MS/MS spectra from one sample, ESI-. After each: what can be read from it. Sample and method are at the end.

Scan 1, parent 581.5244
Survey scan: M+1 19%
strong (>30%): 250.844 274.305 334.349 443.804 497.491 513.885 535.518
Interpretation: Tentative composition C35H69N2O4-. Estimated probability 0.55. RT 8.0 min. Collision energy 35.
Annotated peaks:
  334.349: C23H44N-
  497.491: C32H65O3- (C3H4N2O lost)
  535.518: C34H67N2O2- (CH2O2 lost)

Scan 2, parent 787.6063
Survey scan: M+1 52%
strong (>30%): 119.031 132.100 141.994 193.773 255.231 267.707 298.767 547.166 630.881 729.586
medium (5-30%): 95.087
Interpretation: Tentative composition C48H83O8-. This scan alone may not settle the call. Some main peaks are unassigned, so the spectrum may be mixed. RT 8.1 min. Collision energy 35.

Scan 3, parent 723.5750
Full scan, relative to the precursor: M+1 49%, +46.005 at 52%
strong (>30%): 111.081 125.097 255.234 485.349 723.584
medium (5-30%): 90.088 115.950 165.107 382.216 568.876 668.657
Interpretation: Tentative composition C43H79O8-. RT 8.1 min. Collision energy 35.
Annotated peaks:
  111.081: C7H11O-
  125.097: C8H13O-
  255.234: C16H31O2-
  485.349: C27H49O7-

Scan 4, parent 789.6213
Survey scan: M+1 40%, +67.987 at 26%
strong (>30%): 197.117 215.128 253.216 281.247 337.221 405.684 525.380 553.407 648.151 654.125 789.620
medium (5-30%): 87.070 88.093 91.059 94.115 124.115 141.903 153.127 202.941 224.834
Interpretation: Tentative composition C48H85O8-. RT 8.1 min. Collision energy 35.
Annotated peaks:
  153.127: C10H17O-
  197.117: C11H17O3-
  215.128: C11H19O4-
  253.216: C16H29O2-
  281.247: C18H33O2-
  337.221: C16H33O7-
  525.380: C30H53O7-
  553.407: C32H57O7-
  789.620: C48H85O8- precursor

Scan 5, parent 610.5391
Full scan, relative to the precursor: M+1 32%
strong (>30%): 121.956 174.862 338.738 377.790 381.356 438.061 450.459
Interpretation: Tentative composition C37H72NO5-. This scan alone may not settle the call. Some main peaks are unassigned, so the spectrum may be mixed. RT 8.2 min. Collision energy 35.

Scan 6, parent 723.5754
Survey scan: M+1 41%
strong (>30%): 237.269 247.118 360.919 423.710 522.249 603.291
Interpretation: Ion formula C43H79O8-; adduct and structure open. This scan alone may not settle the call. Some main peaks are unassigned, so the spectrum may be mixed. RT 8.2 min. Collision energy 35.

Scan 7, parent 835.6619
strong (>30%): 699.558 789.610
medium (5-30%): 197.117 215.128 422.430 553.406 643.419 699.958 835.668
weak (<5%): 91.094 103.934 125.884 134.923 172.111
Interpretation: Tentative composition C50H91O9-. This scan alone may not settle the call. Some main peaks are unassigned, so the spectrum may be mixed. The spectrum may be mixed. RT 8.2 min. Collision energy 35.

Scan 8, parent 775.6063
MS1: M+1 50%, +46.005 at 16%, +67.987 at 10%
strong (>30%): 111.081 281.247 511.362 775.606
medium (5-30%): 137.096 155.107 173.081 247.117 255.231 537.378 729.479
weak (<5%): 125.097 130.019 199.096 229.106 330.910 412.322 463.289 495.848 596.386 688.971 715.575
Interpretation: Tentative composition C47H83O8-. RT 8.2 min. Collision energy 35.
Annotated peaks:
  111.081: C7H11O-
  137.096: C9H13O-
  155.107: C9H15O2-
  173.081: C8H13O4-
  199.096: C10H15O4-
  229.106: C11H17O5-
  247.117: C11H19O6-
  255.231: C16H31O2-
  281.247: C18H33O2-
  511.362: C29H51O7-
  537.378: C31H53O7-
  775.606: C47H83O8- precursor

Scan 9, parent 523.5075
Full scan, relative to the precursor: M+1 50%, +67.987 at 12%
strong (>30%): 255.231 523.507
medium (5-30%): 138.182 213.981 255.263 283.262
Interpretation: Tentative composition C34H67O3-. Likely class: Fatty Acyls. Estimated probability 0.57. RT 8.2 min. Collision energy 35.
Annotated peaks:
  255.231: C16H31O2-
  283.262: C18H35O2-
  523.507: C34H67O3- precursor
Candidates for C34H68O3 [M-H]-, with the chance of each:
  12-hydroxyoctadecyl hexadecanoate, CCCCCCCCCCCCCCCC(=O)OCCCCCCCCCCCC(O)CCCCCC: 26%
  7-hydroxyoctadecyl hexadecanoate, CCCCCCCCCCCCCCCC(=O)OCCCCCCC(O)CCCCCCCCCCC: 8%
  18-hydroxyoctadecyl hexadecanoate, CCCCCCCCCCCCCCCC(=O)OCCCCCCCCCCCCCCCCCCO: 6%
  5-hydroxyhexadecyl octadecanoate, CCCCCCCCCCCCCCCCCC(=O)OCCCCC(O)CCCCCCCCCCC: 4%
  not listed: 56%

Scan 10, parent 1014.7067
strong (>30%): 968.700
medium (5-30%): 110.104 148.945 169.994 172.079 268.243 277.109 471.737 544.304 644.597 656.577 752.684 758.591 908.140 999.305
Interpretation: Tentative composition C59H101NO10P-. This scan alone may not settle the call. Estimated probability 0.72. RT 8.2 min. Collision energy 35.
Annotated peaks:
  277.109: C15H17O5-
  644.597: C42H78NO3-
  968.700: C58H99NO8P- (CH2O2 lost)

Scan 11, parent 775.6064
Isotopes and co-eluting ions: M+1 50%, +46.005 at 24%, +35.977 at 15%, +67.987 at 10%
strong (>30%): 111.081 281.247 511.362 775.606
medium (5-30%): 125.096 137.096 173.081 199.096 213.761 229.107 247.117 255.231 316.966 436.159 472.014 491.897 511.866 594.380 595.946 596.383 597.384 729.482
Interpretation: Tentative composition C47H83O8-. RT 8.3 min. Collision energy 35.
Annotated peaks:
  111.081: C7H11O-
  125.096: C8H13O-
  137.096: C9H13O-
  173.081: C8H13O4-
  199.096: C10H15O4-
  229.107: C11H17O5-
  247.117: C11H19O6-
  255.231: C16H31O2-
  281.247: C18H33O2-
  511.362: C29H51O7-
  775.606: C47H83O8- precursor

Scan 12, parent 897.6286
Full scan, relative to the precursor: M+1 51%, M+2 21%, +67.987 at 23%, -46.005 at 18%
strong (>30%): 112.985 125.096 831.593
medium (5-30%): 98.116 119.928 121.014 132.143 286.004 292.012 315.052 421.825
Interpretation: Tentative composition C47H91N2NaO10P-. This ion alone may not settle the call. RT 8.3 min. Collision energy 35.

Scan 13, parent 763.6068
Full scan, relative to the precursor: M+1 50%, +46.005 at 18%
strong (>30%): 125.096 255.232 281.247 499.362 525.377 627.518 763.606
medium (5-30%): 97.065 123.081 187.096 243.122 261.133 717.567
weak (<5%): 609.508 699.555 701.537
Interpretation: Tentative composition C46H83O8-. RT 8.3 min. Collision energy 35.
Annotated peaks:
  97.065: C6H9O-
  123.081: C8H11O-
  125.096: C8H13O-
  187.096: C9H15O4-
  243.122: C12H19O5-
  255.232: C16H31O2-
  261.133: C12H21O6-
  281.247: C18H33O2-
  499.362: C28H51O7-
  525.377: C30H53O7-
  627.518: C37H71O7-
  701.537: C43H73O7- (C3H10O lost)
  717.567: C44H77O7- (C2H6O lost)
  763.606: C46H83O8- precursor

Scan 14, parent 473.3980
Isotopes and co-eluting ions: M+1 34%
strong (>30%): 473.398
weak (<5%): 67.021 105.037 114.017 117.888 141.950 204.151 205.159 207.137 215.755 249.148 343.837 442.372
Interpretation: Tentative composition C31H53O3-. This scan alone may not settle the call. Estimated probability 0.86. RT 8.3 min. Collision energy 35.
Annotated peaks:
  205.159: C14H21O-
  207.137: C13H19O2-
  249.148: C15H21O3-
  473.398: C31H53O3- precursor
Candidates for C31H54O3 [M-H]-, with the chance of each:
  hexadecyl 3,5-ditert-butyl-4-hydroxybenzoate, CCCCCCCCCCCCCCCCOC(=O)c1cc(C(C)(C)C)c(O)c(C(C)(C)C)c1: 21%
  hexadecan-7-yl 3,5-dibutyl-4-hydroxybenzoate, CCCCCCCCCC(CCCCCC)OC(=O)c1cc(CCCC)c(O)c(CCCC)c1: 8%
  hexadecyl 3,5-dibutyl-4-hydroxybenzoate, CCCCCCCCCCCCCCCCOC(=O)c1cc(CCCC)c(O)c(CCCC)c1: 8%
  hexadecyl 3,5-ditert-butyl-2-hydroxybenzoate, CCCCCCCCCCCCCCCCOC(=O)c1cc(C(C)(C)C)cc(C(C)(C)C)c1O: 8%
  hexadecyl 4-hydroxy-3,5-bis(2-methylpropyl)benzoate, CCCCCCCCCCCCCCCCOC(=O)c1cc(CC(C)C)c(O)c(CC(C)C)c1: 8%
  not listed: 47%

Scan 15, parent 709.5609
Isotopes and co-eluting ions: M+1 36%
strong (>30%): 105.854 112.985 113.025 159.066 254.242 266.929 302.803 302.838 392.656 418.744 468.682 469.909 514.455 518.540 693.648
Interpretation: Tentative composition C42H77O8-. This ion alone may not settle the call. Some main peaks are unassigned, so the spectrum may be mixed. RT 8.3 min. Collision energy 35.

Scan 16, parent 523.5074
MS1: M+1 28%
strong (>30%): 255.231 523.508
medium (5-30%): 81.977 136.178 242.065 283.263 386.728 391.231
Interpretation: Ion C34H67O3-, likely [M-H]- of C34H68O3; structure open. Likely class: Fatty Acyls. This scan alone may not settle the call. Estimated probability 0.90. RT 8.3 min. Collision energy 35.
Annotated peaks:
  255.231: C16H31O2-
  283.263: C18H35O2-
  523.508: C34H67O3- precursor
Candidates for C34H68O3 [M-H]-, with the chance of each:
  12-hydroxyoctadecyl hexadecanoate, CCCCCCCCCCCCCCCC(=O)OCCCCCCCCCCCC(O)CCCCCC: 7%
  7-hydroxyoctadecyl hexadecanoate, CCCCCCCCCCCCCCCC(=O)OCCCCCCC(O)CCCCCCCCCCC: 5%
  not listed: 88%

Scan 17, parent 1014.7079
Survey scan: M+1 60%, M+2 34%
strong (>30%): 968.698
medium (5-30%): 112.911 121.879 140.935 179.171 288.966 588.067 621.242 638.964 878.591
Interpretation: Tentative composition C59H101NO10P-. This scan alone may not settle the call. Estimated probability 0.72. RT 8.3 min. Collision energy 35.
Annotated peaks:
  878.591: C49H85NO10P-
  968.698: C58H99NO8P- (CH2O2 lost)

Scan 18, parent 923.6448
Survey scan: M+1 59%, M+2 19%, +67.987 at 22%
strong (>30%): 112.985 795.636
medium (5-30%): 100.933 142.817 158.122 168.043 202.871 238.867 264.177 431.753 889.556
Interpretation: Tentative composition C49H93N2NaO10P-. This ion alone may not settle the call. Estimated probability 0.83. RT 8.3 min. Collision energy 35.
Annotated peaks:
  112.985: C2H2NaO4-
  264.177: C19H22N-

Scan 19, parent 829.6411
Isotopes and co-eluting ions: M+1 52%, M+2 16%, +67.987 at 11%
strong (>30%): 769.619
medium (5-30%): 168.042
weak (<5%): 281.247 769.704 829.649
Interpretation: Probably SM 40:2;O2, C45H89N2O6P, as [M+HCOO]-. Estimated probability 0.86. RT 8.3 min. Collision energy 35.
Annotated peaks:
  168.042: C4H11NO4P-
  769.619: C44H86N2O6P- (C2H4O2 lost)
  829.649: C46H90N2O8P- precursor

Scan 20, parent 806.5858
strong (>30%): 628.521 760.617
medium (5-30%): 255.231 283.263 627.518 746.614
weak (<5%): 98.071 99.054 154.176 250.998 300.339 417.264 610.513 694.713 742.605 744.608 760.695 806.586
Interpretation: Probably PC 34:0, C42H84NO8P, as [M+HCOO]-. This scan alone may not settle the call. Estimated probability 0.88. The spectrum may be mixed. RT 8.3 min. Collision energy 35.
Annotated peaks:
  255.231: C16H31O2-
  283.263: C18H35O2-
  627.518: C37H71O7-
  806.586: C43H85NO10P- precursor

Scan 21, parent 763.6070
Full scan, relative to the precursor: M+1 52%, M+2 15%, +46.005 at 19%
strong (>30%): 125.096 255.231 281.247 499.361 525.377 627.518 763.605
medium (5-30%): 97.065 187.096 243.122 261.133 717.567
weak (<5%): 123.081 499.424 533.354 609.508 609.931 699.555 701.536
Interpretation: Tentative composition C46H83O8-. RT 8.4 min. Collision energy 35.
Annotated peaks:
  97.065: C6H9O-
  123.081: C8H11O-
  125.096: C8H13O-
  187.096: C9H15O4-
  243.122: C12H19O5-
  255.231: C16H31O2-
  261.133: C12H21O6-
  281.247: C18H33O2-
  499.361: C28H51O7-
  525.377: C30H53O7-
  627.518: C37H71O7-
  701.536: C43H73O7- (C3H10O lost)
  717.567: C44H77O7- (C2H6O lost)
  763.605: C46H83O8- precursor

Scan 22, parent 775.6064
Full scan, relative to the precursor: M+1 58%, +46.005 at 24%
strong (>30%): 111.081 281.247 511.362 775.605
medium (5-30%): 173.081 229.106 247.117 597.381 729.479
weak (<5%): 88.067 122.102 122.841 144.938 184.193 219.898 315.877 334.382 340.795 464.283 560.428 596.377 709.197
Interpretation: Tentative composition C47H83O8-. RT 8.4 min. Collision energy 35.
Annotated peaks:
  111.081: C7H11O-
  173.081: C8H13O4-
  229.106: C11H17O5-
  247.117: C11H19O6-
  281.247: C18H33O2-
  511.362: C29H51O7-
  775.605: C47H83O8- precursor

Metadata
Instrument: Obitrap ID-X Tribrid
Study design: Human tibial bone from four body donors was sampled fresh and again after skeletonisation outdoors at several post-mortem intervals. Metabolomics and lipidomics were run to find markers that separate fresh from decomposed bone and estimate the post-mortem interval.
Run type: pooled QC
Method: HILIC, negative ESI, metabolomics
Run details: material: Bone
Data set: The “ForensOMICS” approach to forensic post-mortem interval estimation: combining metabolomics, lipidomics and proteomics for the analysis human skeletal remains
